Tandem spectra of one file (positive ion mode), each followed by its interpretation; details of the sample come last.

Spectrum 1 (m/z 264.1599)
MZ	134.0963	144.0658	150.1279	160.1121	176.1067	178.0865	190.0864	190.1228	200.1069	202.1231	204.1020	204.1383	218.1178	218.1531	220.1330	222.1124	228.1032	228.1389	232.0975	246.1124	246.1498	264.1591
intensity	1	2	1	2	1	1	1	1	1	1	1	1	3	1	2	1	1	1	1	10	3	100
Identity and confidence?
The ion is C15H22NO3+. (p = 0.95). Retention 0.7 min.
Annotated peaks: m/z 134.0963 C9H12N+ | m/z 144.0658 C6H10NO3+ | m/z 150.1279 C10H16N+ | m/z 160.1121 C11H14N+ | m/z 176.1067 C11H14NO+ (C4H8O2 lost) | m/z 178.0865 C10H12NO2+ (C5H10O lost) | m/z 190.0864 C11H12NO2+ (C4H10O lost) | m/z 190.1228 C12H16NO+ (C3H6O2 lost) | m/z 200.1069 C13H14NO+ (C2H8O2 lost) | m/z 202.1231 C13H16NO+ (C2H6O2 lost) | m/z 204.1020 C12H14NO2+ (C3H8O lost) | m/z 204.1383 C13H18NO+ (C2H4O2 lost) | m/z 218.1178 C13H16NO2+ (C2H6O lost) | m/z 220.1330 C13H18NO2+ (C2H4O lost) | m/z 222.1124 C12H16NO3+ (C3H6 lost) | m/z 228.1389 C15H18NO+ (2 H2O lost) | m/z 246.1498 C15H20NO2+ (H2O lost) | m/z 264.1591 C15H22NO3+ precursor

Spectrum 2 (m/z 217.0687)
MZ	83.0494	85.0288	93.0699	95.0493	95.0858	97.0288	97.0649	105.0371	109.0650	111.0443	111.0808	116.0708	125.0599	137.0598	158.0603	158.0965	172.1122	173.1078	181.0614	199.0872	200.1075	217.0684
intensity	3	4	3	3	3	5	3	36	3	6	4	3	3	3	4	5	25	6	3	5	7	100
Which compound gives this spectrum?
Best ion formula, uncertain: C7H14NaO6+. This scan alone may not settle the call. Retention 0.7 min.

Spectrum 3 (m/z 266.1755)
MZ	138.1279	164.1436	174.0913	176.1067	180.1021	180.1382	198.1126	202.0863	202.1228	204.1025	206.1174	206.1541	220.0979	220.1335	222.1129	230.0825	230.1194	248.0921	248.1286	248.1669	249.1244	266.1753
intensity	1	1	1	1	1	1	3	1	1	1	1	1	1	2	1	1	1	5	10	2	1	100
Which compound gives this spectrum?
The ion is C15H24NO3+. This scan alone may not settle the call. Retention 0.7 min.

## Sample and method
Source given for the study: environmental samples
MS platform: Q Exactive
Study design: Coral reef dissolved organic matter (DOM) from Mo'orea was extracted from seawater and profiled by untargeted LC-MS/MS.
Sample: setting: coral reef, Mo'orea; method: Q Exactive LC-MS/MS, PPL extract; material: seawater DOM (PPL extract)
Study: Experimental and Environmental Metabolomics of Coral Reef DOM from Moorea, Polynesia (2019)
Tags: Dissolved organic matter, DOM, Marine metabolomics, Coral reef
